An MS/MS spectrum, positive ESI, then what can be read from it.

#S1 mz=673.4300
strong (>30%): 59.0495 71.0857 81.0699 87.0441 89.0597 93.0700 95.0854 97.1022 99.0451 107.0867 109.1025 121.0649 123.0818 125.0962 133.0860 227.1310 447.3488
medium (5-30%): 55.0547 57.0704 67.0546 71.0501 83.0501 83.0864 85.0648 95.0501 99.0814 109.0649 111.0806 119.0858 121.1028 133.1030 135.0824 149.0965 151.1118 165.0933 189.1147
Fragments with one fitting formula: 119.0858 C9H11+, 109.1025 C8H13+, 107.0867 C8H11+, 99.0814 C6H11O+, 99.0451 C5H7O2+, 97.1022 C7H13+, 95.0854 C7H11+, 95.0501 C6H7O+, 93.0700 C7H9+, 89.0597 C4H9O2+, 87.0441 C4H7O2+, 83.0864 C6H11+, 83.0501 C5H7O+, 81.0699 C6H9+, 71.0857 C5H11+, 71.0501 C4H7O+, 67.0546 C5H7+, 59.0495 C3H7O+, 57.0704 C4H9+, 55.0547 C4H7+. Formula candidates: C39H61O9+, score 0.36. RT = 310 s

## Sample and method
Species: Homo sapiens
Instrument: Q Exactive
Preparation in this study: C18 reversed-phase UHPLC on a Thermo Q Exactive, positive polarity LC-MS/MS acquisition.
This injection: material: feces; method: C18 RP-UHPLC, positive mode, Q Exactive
Dataset: ONR HumanStudy
Keywords: Sleep
MassIVE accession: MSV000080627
